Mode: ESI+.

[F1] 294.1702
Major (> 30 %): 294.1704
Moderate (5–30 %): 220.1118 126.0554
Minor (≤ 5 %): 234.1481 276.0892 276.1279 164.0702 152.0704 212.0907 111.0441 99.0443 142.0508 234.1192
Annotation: Best ion formula, uncertain: C16H24NO4+. Retention time: 1.3 min.

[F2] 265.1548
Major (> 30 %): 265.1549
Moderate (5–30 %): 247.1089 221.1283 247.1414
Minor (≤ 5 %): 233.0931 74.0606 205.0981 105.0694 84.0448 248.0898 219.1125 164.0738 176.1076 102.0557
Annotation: Likely formula C14H20N2O3 ([M+H]+, ion C14H21N2O3+). Retention time: 1.4 min.

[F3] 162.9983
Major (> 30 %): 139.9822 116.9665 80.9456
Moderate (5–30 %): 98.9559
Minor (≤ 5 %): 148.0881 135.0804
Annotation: Likely inorganic or metal-containing ion. Estimated probability 0.80. Retention time: 1.3 min.

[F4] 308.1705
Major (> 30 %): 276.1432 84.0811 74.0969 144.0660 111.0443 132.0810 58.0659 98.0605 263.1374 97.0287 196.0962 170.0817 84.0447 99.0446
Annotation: Best ion formula, uncertain: C13H26NO7+. Estimated probability 0.62. Retention time: 1.3 min.
Peak assignments: 58.0659: C3H8N+ | 74.0969: C4H12N+ | 84.0447: C4H6NO+ | 84.0811: C5H10N+ | 97.0287: C5H5O2+ | 98.0605: C5H8NO+ | 99.0446: C5H7O2+ | 111.0443: C6H7O2+ (loss of C7H19NO5) | 132.0810: C9H10N+ (loss of C4H16O7) | 144.0660: C6H10NO3+ (loss of C7H16O4) | 196.0962: C10H14NO3+ (loss of C3H12O4)
Chance of each structure for C13H25NO7 [M+H]+: 10% CCCOCCOC1OC(CO)C(O)C(O)C1NC(C)=O | 7% CC(=O)NC1C(OC(C)(C)CCO)OC(CO)C(O)C1O | 5% CC(=O)NC1C(OC(C)C(C)CO)OC(CO)C(O)C1O | 5% COCCCCOC1OC(CO)C(O)C(O)C1NC(C)=O | 5% CCC(C)(OC)OC1OC(CO)C(O)C(O)C1NC(C)=O | 68% none of these

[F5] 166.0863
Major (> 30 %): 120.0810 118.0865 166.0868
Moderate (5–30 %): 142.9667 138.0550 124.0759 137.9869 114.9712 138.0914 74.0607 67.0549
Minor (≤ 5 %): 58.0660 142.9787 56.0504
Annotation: Likely formula C9H11NO2 ([M+H]+, ion C9H12NO2+). Estimated probability 0.85. Retention time: 1.1 min.
Peak assignments: 56.0504: C3H6N+ (loss of C6H6O2) | 58.0660: C3H8N+ (loss of C6H4O2) | 67.0549: C5H7+ (loss of C4H5NO2) | 74.0607: C3H8NO+ (loss of C6H4O) | 120.0810: C8H10N+ (loss of CH2O2) | 124.0759: C7H10NO+ (loss of C2H2O) | 138.0550: C7H8NO2+ (loss of C2H4) | 138.0914: C8H12NO+ (loss of CO) | 166.0868: C9H12NO2+ (precursor)
Chance of each structure for C9H11NO2 [M+H]+: 45% Phenylalanine, NC(Cc1ccccc1)C(=O)O | 55% none of these

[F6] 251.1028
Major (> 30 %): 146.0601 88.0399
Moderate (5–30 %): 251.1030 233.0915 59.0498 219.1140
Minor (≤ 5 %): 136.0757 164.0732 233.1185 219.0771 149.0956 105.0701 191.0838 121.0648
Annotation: Likely formula C12H14N2O4 ([M+H]+, ion C12H15N2O4+). Estimated probability 0.77. Retention time: 1.1 min.
Peak assignments: 59.0498: C3H7O+ (loss of C9H8N2O3) | 88.0399: C3H6NO2+ (loss of C9H9NO2) | 146.0601: C9H8NO+ (loss of C3H7NO3) | 233.0915: C12H13N2O3+ (loss of H2O) | 251.1030: C12H15N2O4+ (precursor)
Chance of each structure for C12H14N2O4 [M+H]+: 10% COC(=O)C(N)CC1(O)C(=O)Nc2ccccc21 (in silico) | 90% none of these

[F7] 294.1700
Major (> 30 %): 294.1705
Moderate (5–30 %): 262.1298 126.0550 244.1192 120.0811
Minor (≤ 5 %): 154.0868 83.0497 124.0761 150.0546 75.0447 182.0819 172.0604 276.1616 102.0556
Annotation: Ion formula C16H24NO4+; adduct and structure open. A better scan would help confirm this. Estimated probability 0.97. Retention time: 1.5 min.
Peak assignments: 75.0447: C3H7O2+ | 83.0497: C5H7O+ | 102.0556: C4H8NO2+ (loss of C12H16O2) | 120.0811: C8H10N+ (loss of C8H14O4) | 124.0761: C7H10NO+ (loss of C9H14O3) | 126.0550: C6H8NO2+ (loss of C10H16O2) | 150.0546: C8H8NO2+ (loss of C8H16O2) | 154.0868: C8H12NO2+ (loss of C8H12O2) | 172.0604: C7H10NO4+ (loss of C9H14) | 182.0819: C9H12NO3+ (loss of C7H12O) | 294.1705: C16H24NO4+ (precursor)

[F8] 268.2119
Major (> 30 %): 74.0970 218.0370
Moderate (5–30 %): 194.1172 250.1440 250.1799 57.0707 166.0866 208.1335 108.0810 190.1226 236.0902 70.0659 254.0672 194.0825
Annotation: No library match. No confident formula. By mass alone: 74.0970 C4H12N+. Retention time: 1.4 min.

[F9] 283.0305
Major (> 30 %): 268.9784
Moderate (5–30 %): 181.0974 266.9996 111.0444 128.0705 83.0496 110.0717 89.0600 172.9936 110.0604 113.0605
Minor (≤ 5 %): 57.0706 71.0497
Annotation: Likely inorganic or metal-containing ion. A better scan would help confirm this. Estimated probability 0.78. Retention time: 1.2 min.

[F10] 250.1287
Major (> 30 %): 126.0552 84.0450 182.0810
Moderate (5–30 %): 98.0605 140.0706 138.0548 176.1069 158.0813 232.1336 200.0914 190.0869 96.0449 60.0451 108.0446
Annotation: Likely formula C10H19NO6 ([M+H]+, ion C10H20NO6+). Likely class: Organooxygen compounds. Estimated probability 0.89. Retention time: 1.2 min.
Peak assignments: 60.0451: C2H6NO+ (loss of C8H14O5) | 84.0450: C4H6NO+ (loss of C6H14O5) | 96.0449: C5H6NO+ (loss of C5H14O5) | 98.0605: C5H8NO+ (loss of C5H12O5) | 108.0446: C6H6NO+ (loss of C4H14O5) | 126.0552: C6H8NO2+ (loss of C4H12O4) | 138.0548: C7H8NO2+ (loss of C3H12O4) | 140.0706: C7H10NO2+ (loss of C3H10O4) | 158.0813: C7H12NO3+ (loss of C3H8O3) | 182.0810: C9H12NO3+ (loss of CH8O3) | 200.0914: C9H14NO4+ (loss of CH6O2)

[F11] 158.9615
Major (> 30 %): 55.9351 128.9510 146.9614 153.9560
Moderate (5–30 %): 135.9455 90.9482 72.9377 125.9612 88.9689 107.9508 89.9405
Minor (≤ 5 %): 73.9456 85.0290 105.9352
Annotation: Likely inorganic or metal-containing ion. Estimated probability 0.80. Retention time: 1.4 min.

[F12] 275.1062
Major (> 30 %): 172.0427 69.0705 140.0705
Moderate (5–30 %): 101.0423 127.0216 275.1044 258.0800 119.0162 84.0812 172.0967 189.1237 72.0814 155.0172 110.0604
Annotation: Best ion formula, uncertain: C11H19N2O4S+. Estimated probability 0.84. Retention time: 1.2 min.
Peak assignments: 69.0705: C5H9+ | 72.0814: C4H10N+ | 84.0812: C5H10N+ (loss of C6H9NO4S) | 101.0423: C5H9S+ (loss of C6H10N2O4) | 110.0604: C6H8NO+ (loss of C5H11NO3S) | 119.0162: C4H7O2S+ (loss of C7H12N2O2) | 127.0216: C6H7OS+ (loss of C5H12N2O3) | 140.0705: C7H10NO2+ (loss of C4H9NO2S) | 155.0172: C7H7O2S+ (loss of C4H12N2O2) | 172.0427: C7H10NO2S+ (loss of C4H9NO2) | 172.0967: C8H14NO3+ (loss of C3H5NOS) | 189.1237: C8H17N2O3+ (loss of C3H2OS) | 258.0800: C11H16NO4S+ (loss of NH3) | 275.1044: C11H19N2O4S+ (precursor)

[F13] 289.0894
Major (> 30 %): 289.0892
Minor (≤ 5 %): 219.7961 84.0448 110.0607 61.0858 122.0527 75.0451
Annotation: Ion formula C10H18NaO8+; adduct and structure open. Another ion of the same compound would help confirm this. Retention time: 1.1 min.

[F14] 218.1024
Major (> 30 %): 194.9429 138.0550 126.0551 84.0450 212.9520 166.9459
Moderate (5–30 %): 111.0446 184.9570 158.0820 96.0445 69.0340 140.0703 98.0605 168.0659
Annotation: Ion formula C9H16NO5+; adduct and structure open. Estimated probability 0.97. Retention time: 1.1 min.
Peak assignments: 69.0340: C4H5O+ (loss of C5H11NO4) | 84.0450: C4H6NO+ (loss of C5H10O4) | 96.0445: C5H6NO+ (loss of C4H10O4) | 98.0605: C5H8NO+ (loss of C4H8O4) | 111.0446: C6H7O2+ (loss of C3H9NO3) | 126.0551: C6H8NO2+ (loss of C3H8O3) | 138.0550: C7H8NO2+ (loss of C2H8O3) | 140.0703: C7H10NO2+ (loss of C2H6O3) | 158.0820: C7H12NO3+ (loss of C2H4O2) | 168.0659: C8H10NO3+ (loss of CH6O2)

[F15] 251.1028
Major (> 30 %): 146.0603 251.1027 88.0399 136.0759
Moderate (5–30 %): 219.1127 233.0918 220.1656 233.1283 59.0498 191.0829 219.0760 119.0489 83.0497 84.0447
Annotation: Likely formula C12H14N2O4 ([M+H]+, ion C12H15N2O4+). Estimated probability 0.77. Retention time: 1.2 min.
Peak assignments: 59.0498: C3H7O+ (loss of C9H8N2O3) | 83.0497: C5H7O+ (loss of C7H8N2O3) | 84.0447: C4H6NO+ (loss of C8H9NO3) | 88.0399: C3H6NO2+ (loss of C9H9NO2) | 119.0489: C8H7O+ (loss of C4H8N2O3) | 136.0759: C8H10NO+ (loss of C4H5NO3) | 146.0603: C9H8NO+ (loss of C3H7NO3) | 219.0760: C11H11N2O3+ (loss of CH4O) | 233.0918: C12H13N2O3+ (loss of H2O) | 251.1027: C12H15N2O4+ (precursor)

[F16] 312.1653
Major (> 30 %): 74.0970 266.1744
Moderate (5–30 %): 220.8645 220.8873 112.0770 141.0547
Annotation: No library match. No confident formula. By mass alone: 74.0970 C4H12N+. Retention time: 1.2 min.

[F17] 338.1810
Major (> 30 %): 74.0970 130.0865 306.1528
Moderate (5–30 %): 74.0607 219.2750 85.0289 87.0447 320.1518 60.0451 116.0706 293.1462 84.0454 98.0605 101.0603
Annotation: Likely formula C14H27NO8 ([M+H]+, ion C14H28NO8+). Estimated probability 0.84. Retention time: 1.4 min.
Peak assignments: 60.0451: C2H6NO+ | 74.0607: C3H8NO+ | 74.0970: C4H12N+ | 84.0454: C4H6NO+ | 85.0289: C4H5O2+ | 87.0447: C4H7O2+ | 98.0605: C5H8NO+ | 101.0603: C5H9O2+ | 116.0706: C5H10NO2+ | 130.0865: C6H12NO2+

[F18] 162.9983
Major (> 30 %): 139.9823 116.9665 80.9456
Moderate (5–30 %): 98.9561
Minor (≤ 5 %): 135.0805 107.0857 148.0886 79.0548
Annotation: Likely inorganic or metal-containing ion. Estimated probability 0.80. Retention time: 1.4 min.

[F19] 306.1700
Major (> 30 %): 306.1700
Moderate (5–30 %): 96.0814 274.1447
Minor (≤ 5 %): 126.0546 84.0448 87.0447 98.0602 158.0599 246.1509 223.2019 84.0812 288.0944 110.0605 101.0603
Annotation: Best ion formula, uncertain: C17H24NO4+. Estimated probability 0.79. Retention time: 1.5 min.
Peak assignments: 84.0448: C4H6NO+ | 84.0812: C5H10N+ | 87.0447: C4H7O2+ | 96.0814: C6H10N+ | 98.0602: C5H8NO+ | 101.0603: C5H9O2+ | 110.0605: C6H8NO+ (loss of C11H16O3) | 126.0546: C6H8NO2+ (loss of C11H16O2) | 158.0599: C10H8NO+ (loss of C7H16O3) | 274.1447: C16H20NO3+ (loss of CH4O) | 306.1700: C17H24NO4+ (precursor)

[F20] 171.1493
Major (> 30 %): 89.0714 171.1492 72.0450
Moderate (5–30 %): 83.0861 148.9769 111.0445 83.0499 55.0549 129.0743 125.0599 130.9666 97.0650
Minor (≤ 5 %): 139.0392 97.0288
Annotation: Tentatively 3-Cyclohexyl-1,1-dimethylurea, CN(C)C(=O)NC1CCCCC1 (C9H18N2O, [M+H]+). Estimated probability 0.51. Retention time: 1.4 min.
Peak assignments: 55.0549: C4H7+ (loss of C5H12N2O) | 72.0450: C3H6NO+ (loss of C6H13N) | 83.0499: C5H7O+ (loss of C4H12N2) | 83.0861: C6H11+ (loss of C3H8N2O) | 89.0714: C3H9N2O+ (loss of C6H10) | 97.0650: C6H9O+ (loss of C3H10N2) | 171.1492: C9H19N2O+ (precursor)
Chance of each structure for C9H18N2O [M+H]+: 51% 3-Cyclohexyl-1,1-dimethylurea, CN(C)C(=O)NC1CCCCC1 | 49% none of these

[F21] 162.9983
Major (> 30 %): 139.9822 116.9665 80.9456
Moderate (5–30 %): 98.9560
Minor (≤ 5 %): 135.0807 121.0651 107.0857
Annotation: Likely inorganic or metal-containing ion. Estimated probability 0.80. Retention time: 1.2 min.

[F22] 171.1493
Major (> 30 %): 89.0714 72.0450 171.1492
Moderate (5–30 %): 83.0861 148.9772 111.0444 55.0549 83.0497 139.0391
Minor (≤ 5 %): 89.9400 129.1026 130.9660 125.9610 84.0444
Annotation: Tentatively 3-Cyclohexyl-1,1-dimethylurea, CN(C)C(=O)NC1CCCCC1 (C9H18N2O, [M+H]+). Estimated probability 0.52. Retention time: 1.5 min.
Peak assignments: 55.0549: C4H7+ (loss of C5H12N2O) | 72.0450: C3H6NO+ (loss of C6H13N) | 83.0497: C5H7O+ (loss of C4H12N2) | 83.0861: C6H11+ (loss of C3H8N2O) | 89.0714: C3H9N2O+ (loss of C6H10) | 129.1026: C6H13N2O+ (loss of C3H6) | 171.1492: C9H19N2O+ (precursor)
Chance of each structure for C9H18N2O [M+H]+: 52% 3-Cyclohexyl-1,1-dimethylurea, CN(C)C(=O)NC1CCCCC1 | 48% none of these

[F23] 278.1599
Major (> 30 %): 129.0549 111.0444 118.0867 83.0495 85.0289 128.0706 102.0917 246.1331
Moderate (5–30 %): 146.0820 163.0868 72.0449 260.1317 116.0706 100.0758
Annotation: Best ion formula, uncertain: C12H24NO6+. Estimated probability 0.76. Retention time: 1.1 min.
Peak assignments: 72.0449: C3H6NO+ | 83.0495: C5H7O+ (loss of C7H17NO5) | 85.0289: C4H5O2+ (loss of C8H19NO4) | 100.0758: C5H10NO+ (loss of C7H14O5) | 102.0917: C5H12NO+ (loss of C7H12O5) | 111.0444: C6H7O2+ (loss of C6H17NO4) | 116.0706: C5H10NO2+ (loss of C7H14O4) | 118.0867: C5H12NO2+ (loss of C7H12O4) | 128.0706: C6H10NO2+ (loss of C6H14O4) | 129.0549: C6H9O3+ (loss of C6H15NO3) | 146.0820: C6H12NO3+ (loss of C6H12O3) | 246.1331: C11H20NO5+ (loss of CH4O)

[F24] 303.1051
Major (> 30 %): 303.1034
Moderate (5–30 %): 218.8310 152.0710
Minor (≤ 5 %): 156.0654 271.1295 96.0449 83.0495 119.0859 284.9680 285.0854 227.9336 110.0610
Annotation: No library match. No confident formula. By mass alone: 156.0654 C7H10NO3+, 152.0710 C8H10NO2+, 119.0859 C9H11+, 96.0449 C5H6NO+, 83.0495 C5H7O+. Retention time: 1.3 min.

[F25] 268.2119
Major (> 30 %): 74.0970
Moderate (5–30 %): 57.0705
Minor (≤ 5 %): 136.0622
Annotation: Best ion formula, uncertain: C12H30NO5+. Estimated probability 0.58. Retention time: 1.2 min.
Peak assignments: 57.0705: C4H9+

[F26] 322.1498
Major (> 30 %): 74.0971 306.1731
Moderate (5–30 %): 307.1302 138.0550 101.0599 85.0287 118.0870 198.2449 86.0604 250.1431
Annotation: Likely formula C13H23NO8 ([M+H]+, ion C13H24NO8+). A better scan would help confirm this. Estimated probability 0.89. Retention time: 1.4 min.
Peak assignments: 74.0971: C4H12N+ | 85.0287: C4H5O2+ | 86.0604: C4H8NO+ | 101.0599: C5H9O2+ | 118.0870: C5H12NO2+ | 138.0550: C7H8NO2+ (loss of C6H16O6)

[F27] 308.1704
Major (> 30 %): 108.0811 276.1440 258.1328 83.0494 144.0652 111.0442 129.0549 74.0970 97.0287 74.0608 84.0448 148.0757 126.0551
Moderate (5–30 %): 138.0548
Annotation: Best ion formula, uncertain: C13H26NO7+. Estimated probability 0.81. Retention time: 1.2 min.
Peak assignments: 74.0608: C3H8NO+ | 74.0970: C4H12N+ | 83.0494: C5H7O+ | 84.0448: C4H6NO+ | 97.0287: C5H5O2+ | 108.0811: C7H10N+ | 111.0442: C6H7O2+ (loss of C7H19NO5) | 126.0551: C6H8NO2+ (loss of C7H18O5) | 129.0549: C6H9O3+ (loss of C7H17NO4) | 138.0548: C7H8NO2+ (loss of C6H18O5) | 144.0652: C6H10NO3+ (loss of C7H16O4) | 148.0757: C9H10NO+ (loss of C4H16O6) | 276.1440: C12H22NO6+ (loss of CH4O)
Chance of each structure for C13H25NO7 [M+H]+: 9% CCCOCCOC1OC(CO)C(O)C(O)C1NC(C)=O | 6% COCCCCOC1OC(CO)C(O)C(O)C1NC(C)=O | 6% CCC(C)(OC)OC1OC(CO)C(O)C(O)C1NC(C)=O | 79% none of these

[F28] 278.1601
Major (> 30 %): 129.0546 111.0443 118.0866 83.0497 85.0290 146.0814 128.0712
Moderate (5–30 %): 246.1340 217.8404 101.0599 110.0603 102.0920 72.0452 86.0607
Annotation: Best ion formula, uncertain: C12H24NO6+. Estimated probability 0.76. Retention time: 1.2 min.
Peak assignments: 72.0452: C3H6NO+ | 83.0497: C5H7O+ (loss of C7H17NO5) | 85.0290: C4H5O2+ (loss of C8H19NO4) | 86.0607: C4H8NO+ (loss of C8H16O5) | 101.0599: C5H9O2+ (loss of C7H15NO4) | 102.0920: C5H12NO+ (loss of C7H12O5) | 110.0603: C6H8NO+ (loss of C6H16O5) | 111.0443: C6H7O2+ (loss of C6H17NO4) | 118.0866: C5H12NO2+ (loss of C7H12O4) | 128.0712: C6H10NO2+ (loss of C6H14O4) | 129.0546: C6H9O3+ (loss of C6H15NO3) | 146.0814: C6H12NO3+ (loss of C6H12O3) | 246.1340: C11H20NO5+ (loss of CH4O)

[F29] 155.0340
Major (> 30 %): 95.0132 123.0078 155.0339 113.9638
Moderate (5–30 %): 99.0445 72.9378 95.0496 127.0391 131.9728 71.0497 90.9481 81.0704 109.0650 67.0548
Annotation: Likely formula C7H6O4 ([M+H]+, ion C7H7O4+). Estimated probability 0.70. Retention time: 1.2 min.
Peak assignments: 67.0548: C5H7+ (loss of C2O4) | 71.0497: C4H7O+ (loss of C3O3) | 95.0132: C5H3O2+ (loss of C2H4O2) | 99.0445: C5H7O2+ (loss of C2O2) | 127.0391: C6H7O3+ (loss of CO) | 155.0339: C7H7O4+ (precursor)

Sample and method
Source given for the study: environmental samples
Acquired on: Q Exactive HF
Preparation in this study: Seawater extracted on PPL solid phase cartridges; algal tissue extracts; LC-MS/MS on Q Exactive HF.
Run details: water position: Mid_water; setting: kelp forest site 1; material: seawater dissolved organic matter; extract: PPL solid phase extraction
Data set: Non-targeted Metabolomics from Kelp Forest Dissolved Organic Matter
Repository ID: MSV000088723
